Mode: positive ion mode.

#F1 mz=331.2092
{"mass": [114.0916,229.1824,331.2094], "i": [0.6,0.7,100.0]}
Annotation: Ion formula C15H32NaO6+; adduct and structure open. This ion alone may not settle the call. RT = 8.1 min

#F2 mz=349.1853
{"mass": [59.0489,99.0075,117.0176,117.0544,117.0906,157.0493,157.1010,161.0955,199.1113,215.1062,225.1269,229.1215,243.1021,243.1367,253.1226,257.1144,257.1533,271.1328,285.1133,285.1459,303.1595,331.1562], "i": [86.3,39.9,12.5,30.3,15.3,100.0,10.5,10.3,10.2,9.4,10.3,12.4,9.1,14.8,9.0,11.1,9.7,10.2,11.4,19.4,9.0,14.8], "ann": ["C3H7O+","C4H3O3+","C4H5O4+","C5H9O3+","C6H13O2+","C7H9O4+","C12H13+","C11H13O+","C14H15O+","C14H15O2+","","C15H17O2+","","","","","","","","","",""]}
Annotation: Likely formula C16H28O8 ([M+H]+, ion C16H29O8+). RT = 8.2 min

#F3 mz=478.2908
{"mass": [102.0660,436.2693,443.2528,460.2807,461.2840,478.2911], "i": [9.6,4.4,3.8,88.1,23.7,100.0], "ann": ["C3H8N3O+","C24H38NO6+","C25H35N2O5+","C25H38N3O5+","","C25H40N3O6+ precursor"]}
Annotation: Likely formula C25H39N3O6 ([M+H]+, ion C25H40N3O6+). RT = 8.6 min

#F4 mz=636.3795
{"mass": [59.0489,87.0438,89.0595,117.0544,133.0858,161.0806], "i": [11.0,8.7,31.7,100.0,15.6,4.2], "ann": ["C3H7O+","C4H7O2+","C4H9O2+ (piece *CCOCCO)","C5H9O3+","C6H13O3+ (piece *CCOCCOCCO)","C7H13O4+"]}
Annotation: [M+NH4]+ of C27H54O15, probably COC(=O)COCCOCCOCCOCCOCCOCCOCCOCCOCCOCCOCCOCCO. Class: Carboxylic acids and derivatives. RT = 8.4 min.
Candidates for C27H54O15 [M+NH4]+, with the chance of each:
  COC(=O)COCCOCCOCCOCCOCCOCCOCCOCCOCCOCCOCCOCCO, p=74%
  O=C(O)CCOCCOCCOCCOCCOCCOCCOCCOCCOCCOCCOCCOCCO, p=6%
  other, p=20%

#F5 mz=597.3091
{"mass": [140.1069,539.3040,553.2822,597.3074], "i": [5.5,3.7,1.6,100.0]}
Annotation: Ion formula C25H50NaO14+; adduct and structure open. This ion alone may not settle the call. RT = 8.1 min

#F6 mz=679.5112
{"mass": [96.0805,114.0912,209.1648,210.1680,226.1914,227.1753,228.1595,321.2649,322.2487,323.2559,339.2755,341.2432,435.3326,436.3371,452.3591,453.3473,454.3269,548.4170,549.4189,566.4270,661.5009,679.5120], "i": [13.6,69.5,84.8,8.3,27.3,12.0,55.7,10.0,100.0,15.6,33.8,42.4,41.1,11.1,16.0,8.7,12.4,23.7,8.8,11.0,14.6,20.5], "ann": ["C6H10N+","C6H12NO+","C12H21N2O+","","C12H24N3O+","C12H23N2O2+","C12H22NO3+","C18H33N4O+","C18H32N3O2+","","C18H35N4O2+","","C24H43N4O3+","","C24H46N5O3+","","C24H44N3O5+","C30H54N5O4+","","C30H56N5O5+","C36H65N6O5+","C36H67N6O6+ precursor"]}
Annotation: Best ion formula, uncertain: C36H67N6O6+. This scan alone may not settle the call. RT = 8.5 min

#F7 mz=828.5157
{"mass": [87.0439,89.0595,90.0623,107.0701,131.0701,133.0859,134.0889,177.1118], "i": [21.4,100.0,4.6,6.9,6.0,58.7,4.7,5.0], "ann": ["C4H7O2+","C4H9O2+","","C4H11O3+","C6H11O3+","C6H13O3+","","C8H17O4+"]}
Annotation: Tentatively OCCOCCOCCOCCOCCOCCOCCOCCOCCOCCOCCOCCOCCOCCOCCOCCOCCOCCO (C36H74O19, [M+NH4]+). RT = 8.5 min.
Candidates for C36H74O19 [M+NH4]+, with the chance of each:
  OCCOCCOCCOCCOCCOCCOCCOCCOCCOCCOCCOCCOCCOCCOCCOCCOCCOCCO, p=69%
  other, p=31%

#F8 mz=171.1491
{"mass": [72.0442,83.0853,89.0707,171.1492], "i": [17.1,5.2,37.7,100.0], "ann": ["C3H6NO+","C6H11+","C3H9N2O+","C9H19N2O+ precursor"]}
Annotation: Likely formula C9H18N2O ([M+H]+, ion C9H19N2O+). RT = 7.9 min.
Candidates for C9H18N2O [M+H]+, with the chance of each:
  3-Cyclohexyl-1,1-dimethylurea, CN(C)C(=O)NC1CCCCC1, p=28%
  other, p=72%

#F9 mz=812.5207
{"mass": [87.0438,89.0595,103.0389,107.0702,131.0699,133.0859,177.1119], "i": [23.6,100.0,14.9,7.6,6.3,59.3,9.1], "ann": ["C4H7O2+","C4H9O2+","C4H7O3+","C4H11O3+","C6H11O3+","C6H13O3+","C8H17O4+"]}
Annotation: Likely formula C36H74O18 ([M+NH4]+, ion C36H78NO18+). Class: Organooxygen compounds. RT = 8.3 min.
Candidates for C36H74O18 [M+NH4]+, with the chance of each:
  CCC(COCCOCCOCCOCCOCCO)(COCCOCCOCCOCCOCCO)COCCOCCOCCOCCOCCO, p=30%
  CCC(COCCOCCOCCOCCO)(COCCOCCOCCOCCO)COCCOCCOCCOCCOCCOCCOCCO (in silico), p=5%
  CCC(CO)(COCCOCCOCCOCCOCCOCCOCCO)COCCOCCOCCOCCOCCOCCOCCOCCO (in silico), p=4%
  other, p=61%

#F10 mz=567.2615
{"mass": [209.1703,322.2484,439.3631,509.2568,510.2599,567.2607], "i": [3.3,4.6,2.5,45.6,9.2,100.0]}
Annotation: Tentatively COC(=O)COCCOCCOCCOCCOCCOCCOCCOCCOCCOCC(=O)O (C23H44O14, [M+Na]+). Class: Carboxylic acids and derivatives. This ion alone may not settle the call. RT = 7.9 min

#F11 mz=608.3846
{"mass": [73.0282,87.0438,89.0595,95.0487,113.0597,117.0910,131.0701,133.0858], "i": [5.3,100.0,46.8,5.1,33.2,4.2,9.0,20.3], "ann": ["C3H5O2+","C4H7O2+","C4H9O2+ (piece *CCOCCO)","C6H7O+","C6H9O2+","C6H13O2+","C6H11O3+","C6H13O3+ (piece *CCOCCOCCO)"]}
Annotation: [M+NH4]+ of C26H54O14, probably HO-PEG13-OH, OCCOCCOCCOCCOCCOCCOCCOCCOCCOCCOCCOCCOCCO. RT = 8.4 min.
Candidates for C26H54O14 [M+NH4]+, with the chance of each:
  HO-PEG13-OH, OCCOCCOCCOCCOCCOCCOCCOCCOCCOCCOCCOCCOCCO, p=79%
  other, p=21%

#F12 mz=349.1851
{"mass": [59.0489,99.0074,117.0179,117.0541,117.0908,157.0494,159.0804,187.1118,189.0913,211.1117,215.1060,225.1271,229.1219,243.1028,243.1364,257.1526,261.1487,285.1476,303.1608,313.1444,331.1573,349.1885], "i": [100.0,56.4,17.7,9.7,30.5,61.7,7.6,7.6,8.4,8.5,10.8,8.0,12.4,9.1,12.0,10.4,7.6,13.5,12.6,9.0,14.6,27.9], "ann": ["C3H7O+","C4H3O3+","C4H5O4+","C5H9O3+","C6H13O2+","C7H9O4+","C11H11O+","C13H15O+","C12H13O2+","","C14H15O2+","","C15H17O2+","","","","","","","","","C16H29O8+ precursor"]}
Annotation: Likely formula C16H28O8 ([M+H]+, ion C16H29O8+). RT = 8.6 min

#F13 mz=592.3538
{"mass": [59.0490,87.0438,89.0595,103.0388,103.0753,117.0545,133.0859,140.1070,161.0808,166.1227], "i": [12.8,7.5,33.7,10.7,5.6,100.0,20.4,17.3,5.2,12.0], "ann": ["C3H7O+","C4H7O2+","C4H9O2+ (piece *CCOCCO)","C4H7O3+","C5H11O2+","C5H9O3+","C6H13O3+ (piece *CCOCCOCCO)","","C7H13O4+","C10H16NO+"]}
Annotation: [M+NH4]+ of C25H50O14, probably COC(=O)COCCOCCOCCOCCOCCOCCOCCOCCOCCOCCOCCO. RT = 8.1 min.
Candidates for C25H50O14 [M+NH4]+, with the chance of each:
  COC(=O)COCCOCCOCCOCCOCCOCCOCCOCCOCCOCCOCCO, p=71%
  O=C(O)CCOCCOCCOCCOCCOCCOCCOCCOCCOCCOCCOCCO, p=3%
  other, p=26%

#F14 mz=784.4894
{"mass": [87.0438,89.0595,107.0701,133.0858,177.1115], "i": [22.8,100.0,8.8,52.3,5.8], "ann": ["C4H7O2+","C4H9O2+ (piece *CCOCCO)","C4H11O3+ (piece *OCCOCCO)","C6H13O3+ (piece *CCOCCOCCO)","C8H17O4+ (piece *CCOCCOCCOCCO)"]}
Annotation: [M+NH4]+ of C34H70O18, probably HO-PEG17-OH, OCCOCCOCCOCCOCCOCCOCCOCCOCCOCCOCCOCCOCCOCCOCCOCCOCCO. Class: Organooxygen compounds. RT = 8.2 min.
Candidates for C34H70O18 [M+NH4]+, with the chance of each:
  HO-PEG17-OH, OCCOCCOCCOCCOCCOCCOCCOCCOCCOCCOCCOCCOCCOCCOCCOCCOCCO, p=87%
  other, p=13%

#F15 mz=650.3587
{"mass": [59.0489,87.0438,89.0594,103.0388,117.0545,133.0859,161.0802], "i": [10.9,11.3,9.8,57.3,100.0,6.0,4.1], "ann": ["C3H7O+","C4H7O2+","C4H9O2+","C4H7O3+","C5H9O3+ (piece *CCOCC(=O)OC)","C6H13O3+","C7H13O4+ (piece *CCOCCOCC(=O)OC)"]}
Annotation: [M+NH4]+ of C27H52O16, probably COC(=O)COCCOCCOCCOCCOCCOCCOCCOCCOCCOCCOCCOCC(=O)O. RT = 8.6 min.
Candidates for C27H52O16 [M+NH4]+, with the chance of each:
  COC(=O)COCCOCCOCCOCCOCCOCCOCCOCCOCCOCCOCCOCC(=O)O, p=71%
  other, p=29%

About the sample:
Source given for the study: environmental samples
Instrument: Q Exactive
Preparation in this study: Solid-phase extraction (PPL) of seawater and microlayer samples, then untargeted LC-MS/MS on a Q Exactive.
Extract: solid-phase extraction (PPL)
Setting: seaspray mesocosm
Material: dissolved organic matter
Title: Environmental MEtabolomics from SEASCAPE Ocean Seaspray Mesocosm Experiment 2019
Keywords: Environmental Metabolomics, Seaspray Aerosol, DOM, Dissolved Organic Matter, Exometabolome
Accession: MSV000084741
